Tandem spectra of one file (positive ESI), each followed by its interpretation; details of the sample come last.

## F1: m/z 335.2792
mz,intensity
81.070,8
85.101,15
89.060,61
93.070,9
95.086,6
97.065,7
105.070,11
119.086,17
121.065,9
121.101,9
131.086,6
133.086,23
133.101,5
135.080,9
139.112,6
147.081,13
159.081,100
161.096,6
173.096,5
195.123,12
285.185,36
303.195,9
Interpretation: Best ion formula, uncertain: C18H39O5+. Retention time: 10.2 min.

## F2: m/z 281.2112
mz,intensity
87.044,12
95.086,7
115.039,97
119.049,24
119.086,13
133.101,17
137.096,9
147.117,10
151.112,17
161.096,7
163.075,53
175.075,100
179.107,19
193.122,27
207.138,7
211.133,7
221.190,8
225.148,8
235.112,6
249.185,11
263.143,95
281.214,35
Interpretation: Best ion formula, uncertain: C17H29O3+. Retention time: 10.2 min.

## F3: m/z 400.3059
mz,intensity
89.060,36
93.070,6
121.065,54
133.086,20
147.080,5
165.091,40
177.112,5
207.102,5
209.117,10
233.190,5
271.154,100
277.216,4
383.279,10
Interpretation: Likely Triton X-45(n=4), CC(C)(C)CC(C)(C)c1ccc(OCCOCCOCCOCCO)cc1 (C22H38O5, [M+NH4]+). Retention time: 10.3 min.
Assigned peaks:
- 383.279 C22H39O5+
- 271.154 C14H23O5+
- 209.117 C12H17O3+
- 207.102 C12H15O3+
- 165.091 C10H13O2+
- 147.080 C10H11O+
- 121.065 C8H9O+
- 93.070 C7H9+
Candidates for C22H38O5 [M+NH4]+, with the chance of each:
- Triton X-45(n=4), CC(C)(C)CC(C)(C)c1ccc(OCCOCCOCCOCCO)cc1: 0.79
- none of these: 0.21

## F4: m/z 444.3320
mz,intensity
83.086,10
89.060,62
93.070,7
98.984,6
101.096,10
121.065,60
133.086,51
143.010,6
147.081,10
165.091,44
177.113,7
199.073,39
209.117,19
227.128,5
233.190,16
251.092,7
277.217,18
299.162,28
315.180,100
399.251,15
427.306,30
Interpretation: Tentatively CC(C)(C)CC(C)(C)c1ccc(OCCOCCOCCOCCOCCO)cc1 or a related isomer (C24H42O6, [M+NH4]+). Retention time: 10.3 min.
Assigned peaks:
- 427.306 C24H43O6+
- 315.180 C16H27O6+
- 233.190 C16H25O+
- 227.128 C12H19O4+
- 209.117 C12H17O3+
- 165.091 C10H13O2+
- 147.081 C10H11O+
- 121.065 C8H9O+
- 101.096 C6H13O+
- 93.070 C7H9+
- 83.086 C6H11+
Candidates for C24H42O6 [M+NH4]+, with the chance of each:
- CC(C)(C)CC(C)(C)c1ccc(OCCOCCOCCOCCOCCO)cc1: 0.35
- none of these: 0.65

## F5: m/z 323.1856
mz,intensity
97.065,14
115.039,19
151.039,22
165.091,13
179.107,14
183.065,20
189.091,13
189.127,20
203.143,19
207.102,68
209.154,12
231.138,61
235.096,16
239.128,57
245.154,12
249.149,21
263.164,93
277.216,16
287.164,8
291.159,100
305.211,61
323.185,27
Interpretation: Likely formula C18H26O5 ([M+H]+, ion C18H27O5+). Retention time: 10.1 min.
Assigned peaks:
- 323.185 C18H27O5+ (precursor)
- 291.159 C17H23O4+
- 287.164 C18H23O3+
- 263.164 C16H23O3+
- 249.149 C15H21O3+
- 245.154 C16H21O2+
- 239.128 C13H19O4+
- 235.096 C13H15O4+
- 231.138 C15H19O2+
- 209.154 C13H21O2+
- 207.102 C12H15O3+
- 203.143 C14H19O+
- 189.127 C13H17O+
- 189.091 C12H13O2+
- 183.065 C9H11O4+
- 179.107 C11H15O2+
- 165.091 C10H13O2+
- 151.039 C8H7O3+
- 115.039 C5H7O3+
- 97.065 C6H9O+

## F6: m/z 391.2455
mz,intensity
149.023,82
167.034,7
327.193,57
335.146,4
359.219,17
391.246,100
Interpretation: Best ion formula, uncertain: C21H36NaO5+. Retention time: 10.4 min.
Assigned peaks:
- 391.246 C21H36NaO5+ (precursor)
- 359.219 C20H32NaO4+
- 167.034 C8H7O4+
- 149.023 C8H5O3+

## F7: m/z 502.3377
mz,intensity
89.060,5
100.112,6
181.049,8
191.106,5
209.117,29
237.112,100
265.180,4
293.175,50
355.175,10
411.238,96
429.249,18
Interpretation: Best ion formula, uncertain: C26H48NO8+. Much of the strong signal is not assigned to this ion. Retention time: 10.1 min.

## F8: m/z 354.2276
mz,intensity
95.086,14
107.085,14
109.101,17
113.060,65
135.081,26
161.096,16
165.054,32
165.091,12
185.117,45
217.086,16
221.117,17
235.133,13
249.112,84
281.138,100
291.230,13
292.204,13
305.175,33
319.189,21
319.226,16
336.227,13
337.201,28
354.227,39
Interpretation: Likely formula C19H28O5 ([M+NH4]+, ion C19H32NO5+). Retention time: 10.2 min.
Assigned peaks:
- 354.227 C19H32NO5+ (precursor)
- 337.201 C19H29O5+
- 305.175 C18H25O4+
- 292.204 C18H28O3+•
- 281.138 C15H21O5+
- 235.133 C14H19O3+
- 221.117 C13H17O3+
- 185.117 C10H17O3+
- 165.091 C10H13O2+
- 165.054 C9H9O3+
- 161.096 C11H13O+
- 135.081 C9H11O+
- 113.060 C6H9O2+
- 109.101 C8H13+
- 107.085 C8H11+
- 95.086 C7H11+

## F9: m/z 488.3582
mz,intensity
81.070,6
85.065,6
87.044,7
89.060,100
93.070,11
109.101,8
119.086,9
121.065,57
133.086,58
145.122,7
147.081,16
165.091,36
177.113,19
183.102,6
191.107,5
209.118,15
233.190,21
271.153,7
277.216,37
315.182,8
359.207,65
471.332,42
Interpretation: Likely CC(C)(C)CC(C)(C)c1ccc(OCCOCCOCCOCCOCCOCCO)cc1 (C26H46O7, [M+NH4]+). Retention time: 10.3 min.
Assigned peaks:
- 471.332 C26H47O7+
- 359.207 C18H31O7+
- 271.153 C14H23O5+
- 233.190 C16H25O+
- 209.118 C12H17O3+
- 191.107 C12H15O2+
- 183.102 C10H15O3+
- 165.091 C10H13O2+
- 147.081 C10H11O+
- 145.122 C8H17O2+
- 121.065 C8H9O+
- 119.086 C9H11+
- 109.101 C8H13+
- 93.070 C7H9+
- 87.044 C4H7O2+
- 85.065 C5H9O+
- 81.070 C6H9+
Candidates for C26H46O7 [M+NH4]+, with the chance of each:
- CC(C)(C)CC(C)(C)c1ccc(OCCOCCOCCOCCOCCOCCO)cc1: 0.76
- none of these: 0.24

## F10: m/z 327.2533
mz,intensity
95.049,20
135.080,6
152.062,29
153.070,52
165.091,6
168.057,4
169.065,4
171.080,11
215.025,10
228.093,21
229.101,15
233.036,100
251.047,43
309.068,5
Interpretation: Composition C19H35O4+; not identified further. A better scan would help confirm this. Retention time: 10.1 min.

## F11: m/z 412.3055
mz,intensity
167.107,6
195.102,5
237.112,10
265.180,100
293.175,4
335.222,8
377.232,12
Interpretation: Formula candidates: C23H42NO5+ 0.37. By mass alone: 167.107 C10H15O2+. Retention time: 10.3 min.

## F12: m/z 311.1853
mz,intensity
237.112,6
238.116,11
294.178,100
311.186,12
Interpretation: Composition C17H27O5+; not identified further. A better scan would help confirm this. Much of the strong signal is not assigned to this ion. Retention time: 10.3 min.

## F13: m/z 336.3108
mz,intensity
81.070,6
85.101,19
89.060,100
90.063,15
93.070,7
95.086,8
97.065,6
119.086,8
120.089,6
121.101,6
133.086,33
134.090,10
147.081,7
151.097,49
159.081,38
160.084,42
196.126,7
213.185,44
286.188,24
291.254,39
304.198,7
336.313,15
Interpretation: Tentatively Triethylene Glycol Monododecyl Ether, CCCCCCCCCCCCOCCOCCOCCO or a related isomer (C18H38O4, [M+NH4]+). Retention time: 10.2 min.
Assigned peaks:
- 336.313 C18H42NO4+ (precursor)
- 291.254 C16H35O4+
- 151.097 C6H15O4+
- 121.101 C9H13+
- 119.086 C9H11+
- 97.065 C6H9O+
- 95.086 C7H11+
- 93.070 C7H9+
- 85.101 C6H13+
- 81.070 C6H9+
Candidates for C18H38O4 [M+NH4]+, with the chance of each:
- Triethylene Glycol Monododecyl Ether, CCCCCCCCCCCCOCCOCCOCCO: 0.61
- none of these: 0.39

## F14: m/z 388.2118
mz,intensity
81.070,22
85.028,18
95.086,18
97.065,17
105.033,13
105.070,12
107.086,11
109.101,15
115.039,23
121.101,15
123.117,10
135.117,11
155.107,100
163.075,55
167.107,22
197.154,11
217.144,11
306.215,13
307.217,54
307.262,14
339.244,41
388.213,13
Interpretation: Composition C22H30NO5+; not identified further. A better scan would help confirm this. Retention time: 10.4 min.
Assigned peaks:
- 388.213 C22H30NO5+ (precursor)
- 217.144 C11H21O4+
- 197.154 C12H21O2+
- 167.107 C10H15O2+
- 163.075 C10H11O2+
- 155.107 C9H15O2+
- 135.117 C10H15+
- 123.117 C9H15+
- 121.101 C9H13+
- 115.039 C5H7O3+
- 109.101 C8H13+
- 107.086 C8H11+
- 105.070 C8H9+
- 105.033 C7H5O+
- 97.065 C6H9O+
- 95.086 C7H11+
- 85.028 C4H5O2+
- 81.070 C6H9+

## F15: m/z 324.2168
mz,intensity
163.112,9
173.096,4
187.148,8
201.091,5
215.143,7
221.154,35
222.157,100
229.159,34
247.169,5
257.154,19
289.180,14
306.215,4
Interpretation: Best ion formula, uncertain: C18H30NO4+. Retention time: 10.2 min.
Assigned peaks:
- 289.180 C18H25O3+
- 257.154 C17H21O2+
- 247.169 C16H23O2+
- 229.159 C16H21O+
- 221.154 C14H21O2+
- 215.143 C15H19O+
- 187.148 C14H19+
- 173.096 C12H13O+
- 163.112 C11H15O+
Candidates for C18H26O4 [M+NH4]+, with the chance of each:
- COC(=O)CCC1(C)C(C)CCC23COC(=O)C2=CCCC31: 0.13
- none of these: 0.87

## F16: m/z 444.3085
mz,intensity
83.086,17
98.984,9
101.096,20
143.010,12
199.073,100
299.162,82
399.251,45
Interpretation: Likely formula C20H43O7P ([M+NH4]+, ion C20H47NO7P+). Retention time: 10.3 min.
Assigned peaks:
- 399.251 C18H40O7P+
- 299.162 C12H28O6P+
- 199.073 C6H16O5P+
- 143.010 C2H8O5P+
- 101.096 C6H13O+
- 98.984 H4O4P+
- 83.086 C6H11+
Candidates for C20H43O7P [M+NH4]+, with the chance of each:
- CCCCCCOCCOP(=O)(OCCOCCCC)OCCOCCCC (in silico): 0.10
- none of these: 0.90

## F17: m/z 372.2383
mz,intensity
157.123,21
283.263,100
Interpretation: Best ion formula, uncertain: C19H34NO6+. This ion alone may not settle the call. Much of the strong signal is not assigned to this ion. Retention time: 10.1 min.

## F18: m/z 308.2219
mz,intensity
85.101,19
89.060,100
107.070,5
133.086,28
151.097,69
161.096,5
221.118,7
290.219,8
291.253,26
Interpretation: Best ion formula, uncertain: C18H30NO3+. A better scan would help confirm this. Retention time: 10.3 min.
Assigned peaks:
- 221.118 C13H17O3+
- 161.096 C11H13O+
- 107.070 C4H11O3+
- 85.101 C6H13+

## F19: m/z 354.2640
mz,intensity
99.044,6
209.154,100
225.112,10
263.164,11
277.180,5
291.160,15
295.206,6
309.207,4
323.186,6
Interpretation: Likely formula C20H32O4 ([M+NH4]+, ion C20H36NO4+). Retention time: 10.1 min.
Assigned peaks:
- 309.207 C18H29O4+
- 277.180 C17H25O3+
- 225.112 C12H17O4+
- 209.154 C13H21O2+
- 99.044 C5H7O2+

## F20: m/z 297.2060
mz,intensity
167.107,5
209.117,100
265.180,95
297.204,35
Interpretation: Likely formula C17H28O4 ([M+H]+, ion C17H29O4+). Retention time: 10.4 min.
Assigned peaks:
- 297.204 C17H29O4+ (precursor)
- 265.180 C16H25O3+
- 209.117 C12H17O3+
- 167.107 C10H15O2+

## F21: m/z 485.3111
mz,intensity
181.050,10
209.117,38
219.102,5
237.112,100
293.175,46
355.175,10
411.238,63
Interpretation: Likely formula C26H44O8 ([M+H]+, ion C26H45O8+). Likely class: Carboxylic acids and derivatives. Retention time: 10.1 min.
Assigned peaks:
- 411.238 C22H35O7+
- 355.175 C18H27O7+
- 293.175 C17H25O4+
- 237.112 C13H17O4+
- 219.102 C13H15O3+
- 209.117 C12H17O3+
- 181.050 C9H9O4+
Candidates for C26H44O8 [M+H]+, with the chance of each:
- tetrabutyl cyclohexane-1,2,4,5-tetracarboxylate, CCCCOC(=O)C1CC(C(=O)OCCCC)C(C(=O)OCCCC)CC1C(=O)OCCCC: 0.20
- CC(C)COC(=O)C1CC(C(=O)OCC(C)C)C(C(=O)OCC(C)C)CC1C(=O)OCC(C)C: 0.16
- tetrabutyl cyclohexane-1,1,2,2-tetracarboxylate, CCCCOC(=O)C1(C(=O)OCCCC)CCCCC1(C(=O)OCCCC)C(=O)OCCCC: 0.04
- CC(C)COC(=O)C1(C(=O)OCC(C)C)CCCCC1(C(=O)OCC(C)C)C(=O)OCC(C)C: 0.03
- none of these: 0.57

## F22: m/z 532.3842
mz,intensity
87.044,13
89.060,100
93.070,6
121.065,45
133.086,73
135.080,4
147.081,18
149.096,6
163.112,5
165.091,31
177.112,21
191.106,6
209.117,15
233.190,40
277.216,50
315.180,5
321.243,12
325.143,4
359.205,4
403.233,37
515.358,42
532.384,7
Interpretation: Likely CC(C)(C)CC(C)(C)c1ccc(OCCOCCOCCOCCOCCOCCOCCO)cc1 (C28H50O8, [M+NH4]+). Likely class: Benzene and substituted derivatives. Retention time: 10.3 min.
Assigned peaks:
- 532.384 C28H54NO8+ (precursor)
- 515.358 C28H51O8+
- 403.233 C20H35O8+
- 315.180 C16H27O6+
- 277.216 C18H29O2+
- 233.190 C16H25O+
- 209.117 C12H17O3+
- 191.106 C12H15O2+
- 165.091 C10H13O2+
- 163.112 C11H15O+
- 149.096 C10H13O+
- 147.081 C10H11O+
- 135.080 C9H11O+
- 121.065 C8H9O+
- 93.070 C7H9+
- 87.044 C4H7O2+
Candidates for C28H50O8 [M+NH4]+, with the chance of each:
- CC(C)(C)CC(C)(C)c1ccc(OCCOCCOCCOCCOCCOCCOCCO)cc1: 0.74
- none of these: 0.26

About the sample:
Source given for the study: Ocean Environmental Samples
MS platform: Q Exactive
Method: Q Exactive LC-MS
Project: 220420 PlumesBlooms EnvMetabOrbi
Tags: Ocean
